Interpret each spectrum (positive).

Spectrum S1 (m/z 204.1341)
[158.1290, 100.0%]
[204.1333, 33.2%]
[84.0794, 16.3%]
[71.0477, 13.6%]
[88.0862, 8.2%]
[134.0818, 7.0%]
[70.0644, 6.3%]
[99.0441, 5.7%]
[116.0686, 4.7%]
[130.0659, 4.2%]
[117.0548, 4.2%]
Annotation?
Likely formula C8H17N3O3 ([M+H]+, ion C8H18N3O3+). Confidence 0.75. RT = 19 s.
Chance of each structure for C8H17N3O3 [M+H]+: CN=C(NC)NCCCC(O)C(=O)O (in silico), p=0.14; none of these, p=0.86
Assigned peaks: m/z 70.0644 C4H8N+; m/z 88.0862 C3H10N3+; m/z 99.0441 C5H7O2+; m/z 117.0548 C5H9O3+ loss of C3H9N3; m/z 134.0818 C5H12NO3+ loss of C3H6N2; m/z 158.1290 C7H16N3O+ loss of CH2O2; m/z 204.1333 precursor

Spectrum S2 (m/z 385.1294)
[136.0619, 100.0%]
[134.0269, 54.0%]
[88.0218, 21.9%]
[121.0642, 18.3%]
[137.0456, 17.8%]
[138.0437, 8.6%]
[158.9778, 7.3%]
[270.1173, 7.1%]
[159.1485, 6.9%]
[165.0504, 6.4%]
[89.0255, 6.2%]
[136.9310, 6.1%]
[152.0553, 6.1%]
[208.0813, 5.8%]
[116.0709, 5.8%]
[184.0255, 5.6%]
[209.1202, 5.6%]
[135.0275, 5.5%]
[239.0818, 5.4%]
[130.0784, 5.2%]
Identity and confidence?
[M+H]+ of C14H20N6O5S, probably S-adenosylhomocysteine, Nc1ncnc2c1ncn2C1OC(CSCCC(N)C(=O)O)C(O)C1O. Confidence 0.85. RT = 19 s.
Chance of each structure for C14H20N6O5S [M+H]+: S-adenosylhomocysteine, Nc1ncnc2c1ncn2C1OC(CSCCC(N)C(=O)O)C(O)C1O, p=0.85; none of these, p=0.15
Assigned peaks: m/z 88.0218 C3H6NS+; m/z 116.0709 C5H10NO2+; m/z 121.0642 C8H9O+; m/z 134.0269 C4H8NO2S+ from *SCCC(N)C(=O)O; m/z 136.0619 C5H6N5+ protonated adenine; m/z 137.0456 C5H5N4O+; m/z 165.0504 C4H9N2O5+

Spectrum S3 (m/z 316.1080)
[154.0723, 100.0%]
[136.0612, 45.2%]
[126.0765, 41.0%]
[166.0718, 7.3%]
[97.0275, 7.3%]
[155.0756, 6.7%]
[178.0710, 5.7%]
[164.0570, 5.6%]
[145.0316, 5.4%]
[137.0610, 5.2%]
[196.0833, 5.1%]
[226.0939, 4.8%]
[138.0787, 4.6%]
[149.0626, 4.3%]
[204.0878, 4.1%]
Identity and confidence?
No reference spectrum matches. Formula: undetermined. By mass alone: 166.0718 C6H8N5O+, 136.0612 C5H6N5+. RT = 22 s

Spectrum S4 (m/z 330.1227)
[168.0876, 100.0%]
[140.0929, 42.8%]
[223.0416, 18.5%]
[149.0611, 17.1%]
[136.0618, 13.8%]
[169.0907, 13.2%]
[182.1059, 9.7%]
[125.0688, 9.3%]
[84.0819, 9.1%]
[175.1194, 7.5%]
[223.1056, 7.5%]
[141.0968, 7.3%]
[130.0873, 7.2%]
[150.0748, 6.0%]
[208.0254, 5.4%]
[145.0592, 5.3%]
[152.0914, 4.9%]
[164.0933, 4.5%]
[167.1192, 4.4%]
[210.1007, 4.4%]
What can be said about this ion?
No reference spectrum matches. Formula: undetermined. By mass alone: 168.0876 C6H10N5O+, 140.0929 C5H10N5+, 136.0618 C5H6N5+. RT = 25 s

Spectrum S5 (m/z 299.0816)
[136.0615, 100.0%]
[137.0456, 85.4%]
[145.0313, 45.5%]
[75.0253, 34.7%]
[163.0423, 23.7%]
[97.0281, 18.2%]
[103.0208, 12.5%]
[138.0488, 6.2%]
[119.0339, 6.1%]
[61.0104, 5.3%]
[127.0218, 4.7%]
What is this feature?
Ion formula C11H15N4O4S+; adduct and structure open. Class: 5'-deoxyribonucleosides. Confidence 1.00. RT = 81 s.
Assigned peaks: m/z 61.0104 C2H5S+; m/z 75.0253 C3H7S+; m/z 97.0281 C5H5O2+; m/z 103.0208 C4H7OS+; m/z 119.0339 C4H7O4+; m/z 127.0218 C6H7OS+; m/z 137.0456 C5H5N4O+; m/z 145.0313 C6H9O2S+; m/z 163.0423 C6H11O3S+

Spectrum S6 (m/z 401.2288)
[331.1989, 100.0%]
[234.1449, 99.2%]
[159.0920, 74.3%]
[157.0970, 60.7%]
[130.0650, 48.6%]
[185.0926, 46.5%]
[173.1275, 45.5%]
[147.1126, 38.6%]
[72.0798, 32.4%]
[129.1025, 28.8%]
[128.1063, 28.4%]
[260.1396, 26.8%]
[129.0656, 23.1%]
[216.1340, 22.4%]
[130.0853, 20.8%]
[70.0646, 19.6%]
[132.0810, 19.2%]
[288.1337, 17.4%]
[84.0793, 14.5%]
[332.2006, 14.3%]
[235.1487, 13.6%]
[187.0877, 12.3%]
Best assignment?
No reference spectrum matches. Formula: undetermined. By mass alone: 157.0970 C7H13N2O2+, 147.1126 C6H15N2O2+, 132.0810 C9H10N+, 130.0650 C9H8N+, 129.0656 C5H9N2O2+, 128.1063 C7H14NO+, 70.0646 C4H8N+. RT = 155 s

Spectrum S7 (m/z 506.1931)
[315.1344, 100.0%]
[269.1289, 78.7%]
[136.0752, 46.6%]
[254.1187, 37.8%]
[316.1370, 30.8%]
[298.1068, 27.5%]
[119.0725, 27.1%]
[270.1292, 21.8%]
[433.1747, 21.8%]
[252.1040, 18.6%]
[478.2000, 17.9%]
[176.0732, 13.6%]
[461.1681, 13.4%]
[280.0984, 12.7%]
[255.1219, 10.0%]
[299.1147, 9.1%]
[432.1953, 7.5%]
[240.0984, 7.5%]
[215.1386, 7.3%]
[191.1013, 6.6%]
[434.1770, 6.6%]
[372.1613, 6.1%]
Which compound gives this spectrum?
Likely formula C27H27N3O7 ([M+H]+, ion C27H28N3O7+). RT = 162 s

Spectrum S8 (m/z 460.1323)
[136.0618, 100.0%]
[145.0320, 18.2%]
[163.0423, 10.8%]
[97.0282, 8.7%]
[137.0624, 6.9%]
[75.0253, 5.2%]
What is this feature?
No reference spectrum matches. Formula: undetermined. By mass alone: 136.0618 C5H6N5+, 97.0282 C5H5O2+. RT = 180 s

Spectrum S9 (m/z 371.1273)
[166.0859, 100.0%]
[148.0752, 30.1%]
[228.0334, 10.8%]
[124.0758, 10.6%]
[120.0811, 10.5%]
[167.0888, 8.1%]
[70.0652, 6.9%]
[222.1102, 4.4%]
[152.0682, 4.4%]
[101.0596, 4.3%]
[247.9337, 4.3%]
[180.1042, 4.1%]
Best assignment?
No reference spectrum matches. Formula: undetermined. By mass alone: 166.0859 C9H12NO2+, 124.0758 C7H10NO+, 70.0652 C4H8N+. RT = 201 s

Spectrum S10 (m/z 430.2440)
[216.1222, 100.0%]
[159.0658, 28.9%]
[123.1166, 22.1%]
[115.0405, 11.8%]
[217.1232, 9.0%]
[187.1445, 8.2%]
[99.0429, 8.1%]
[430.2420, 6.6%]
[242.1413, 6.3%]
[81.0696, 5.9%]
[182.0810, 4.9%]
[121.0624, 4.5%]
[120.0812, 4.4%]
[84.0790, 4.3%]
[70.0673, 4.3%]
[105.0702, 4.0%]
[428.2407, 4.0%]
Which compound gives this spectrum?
Best ion formula, uncertain: C21H36NO8+. A better scan would help confirm this. Confidence 0.72. RT = 201 s.
Chance of each structure for C21H35NO8 [M+H]+: COC(=O)CCC(=O)OCCN1C(C)(C)CC(OC(=O)CCC(=O)OC)CC1(C)C, p=0.27; CC1(C)CC(OC(=O)CCCC(=O)O)CC(C)(C)N1CCOC(=O)CCCC(=O)O (in silico), p=0.03; none of these, p=0.70
Assigned peaks: m/z 81.0696 C6H9+; m/z 99.0429 C5H7O2+; m/z 105.0702 C8H9+; m/z 115.0405 C8H5N+•; m/z 120.0812 C8H10N+; m/z 123.1166 C9H15+; m/z 159.0658 C7H11O4+; m/z 182.0810 C9H12NO3+; m/z 216.1222 C10H18NO4+; m/z 430.2420 precursor

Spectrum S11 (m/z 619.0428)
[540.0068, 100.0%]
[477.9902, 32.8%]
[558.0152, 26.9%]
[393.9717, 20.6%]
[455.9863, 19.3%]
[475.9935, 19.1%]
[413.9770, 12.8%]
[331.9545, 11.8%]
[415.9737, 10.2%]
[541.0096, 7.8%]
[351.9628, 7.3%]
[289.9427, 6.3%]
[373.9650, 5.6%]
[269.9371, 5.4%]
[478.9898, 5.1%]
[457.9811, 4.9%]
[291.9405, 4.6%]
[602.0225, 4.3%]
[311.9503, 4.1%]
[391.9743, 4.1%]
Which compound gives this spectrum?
Likely inorganic or metal-containing ion. Confidence 0.80. RT = 221 s

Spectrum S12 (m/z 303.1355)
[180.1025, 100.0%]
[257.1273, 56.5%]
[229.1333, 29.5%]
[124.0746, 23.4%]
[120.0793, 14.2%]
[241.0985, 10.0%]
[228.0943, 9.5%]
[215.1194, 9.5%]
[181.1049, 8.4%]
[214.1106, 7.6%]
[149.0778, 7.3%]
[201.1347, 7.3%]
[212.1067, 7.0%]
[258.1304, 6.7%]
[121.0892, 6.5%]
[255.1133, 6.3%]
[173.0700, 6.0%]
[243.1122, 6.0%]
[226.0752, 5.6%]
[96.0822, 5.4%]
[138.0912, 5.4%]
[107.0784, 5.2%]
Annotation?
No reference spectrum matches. Formula: undetermined. Mass differences fit C2H2O3 to 229.1333. By mass alone: 138.0912 C8H12NO+. RT = 229 s

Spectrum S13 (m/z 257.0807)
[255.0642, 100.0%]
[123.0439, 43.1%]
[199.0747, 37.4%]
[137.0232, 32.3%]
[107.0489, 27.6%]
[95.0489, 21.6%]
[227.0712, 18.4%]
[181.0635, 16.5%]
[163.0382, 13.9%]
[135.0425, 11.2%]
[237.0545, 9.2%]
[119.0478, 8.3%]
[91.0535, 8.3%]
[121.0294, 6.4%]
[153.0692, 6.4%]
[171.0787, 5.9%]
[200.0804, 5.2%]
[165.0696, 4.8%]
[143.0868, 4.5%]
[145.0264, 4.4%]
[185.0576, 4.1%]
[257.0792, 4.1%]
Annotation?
[M+H]+ of C15H12O4, probably Dihydrodaidzein, O=C1c2ccc(O)cc2OCC1c1ccc(O)cc1. Confidence 0.78. RT = 231 s.
Chance of each structure for C15H12O4 [M+H]+: Dihydrodaidzein, O=C1c2ccc(O)cc2OCC1c1ccc(O)cc1, p=0.78; isoliquiritigenin, O=C(C=Cc1ccc(O)cc1)c1ccc(O)cc1O, p=0.04; 5-hydroxy-3-(4-hydroxyphenyl)-2,3-dihydrochromen-4-one, O=C1c2c(O)cccc2OCC1c1ccc(O)cc1, p=0.03; none of these, p=0.15
Assigned peaks: m/z 91.0535 C7H7+ benzyl/tropylium; m/z 95.0489 C6H7O+ from *c1ccc(O)cc1; m/z 107.0489 C7H7O+; m/z 123.0439 C7H7O2+; m/z 137.0232 C7H5O3+; m/z 153.0692 C12H9+; m/z 163.0382 C9H7O3+ from *C1COc2cc(O)ccc2C1=O; m/z 165.0696 C13H9+ loss of C2H4O4; m/z 181.0635 C13H9O+ loss of C2H4O3; m/z 199.0747 C13H11O2+ loss of C2H2O2; m/z 257.0792 precursor

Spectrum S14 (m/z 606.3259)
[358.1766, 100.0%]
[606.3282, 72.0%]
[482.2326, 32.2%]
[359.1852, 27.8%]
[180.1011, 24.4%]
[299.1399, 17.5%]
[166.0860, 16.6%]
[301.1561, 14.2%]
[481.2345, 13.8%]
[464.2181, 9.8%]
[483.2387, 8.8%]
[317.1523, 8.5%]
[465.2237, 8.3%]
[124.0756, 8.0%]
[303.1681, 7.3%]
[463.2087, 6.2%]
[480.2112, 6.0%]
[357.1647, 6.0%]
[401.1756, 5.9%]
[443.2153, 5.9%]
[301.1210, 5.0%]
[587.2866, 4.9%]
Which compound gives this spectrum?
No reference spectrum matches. Formula: undetermined. By mass alone: 166.0860 C9H12NO2+, 124.0756 C7H10NO+. RT = 252 s

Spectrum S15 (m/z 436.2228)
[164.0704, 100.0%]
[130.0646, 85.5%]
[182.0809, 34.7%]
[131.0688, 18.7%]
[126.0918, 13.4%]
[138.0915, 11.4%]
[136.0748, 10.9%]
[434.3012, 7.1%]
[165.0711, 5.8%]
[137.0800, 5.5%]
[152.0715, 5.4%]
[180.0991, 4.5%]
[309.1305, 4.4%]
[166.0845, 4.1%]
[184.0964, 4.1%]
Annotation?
Best ion formula, uncertain: C25H30N3O4+. Confidence 0.66. RT = 261 s.
Assigned peaks: m/z 126.0918 C7H12NO+; m/z 130.0646 C9H8N+; m/z 136.0748 C8H10NO+; m/z 137.0800 C5H13O4+; m/z 138.0915 C8H12NO+; m/z 164.0704 C9H10NO2+; m/z 182.0809 C9H12NO3+; m/z 184.0964 C9H14NO3+

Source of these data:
Organism: Acinonyx jubatus
Instrument: maXis
Treatment: beef-only diet
Method: C18 UHPLC, maXis Q-TOF, positive mode
Material: feces
Extract: 50% methanol
Data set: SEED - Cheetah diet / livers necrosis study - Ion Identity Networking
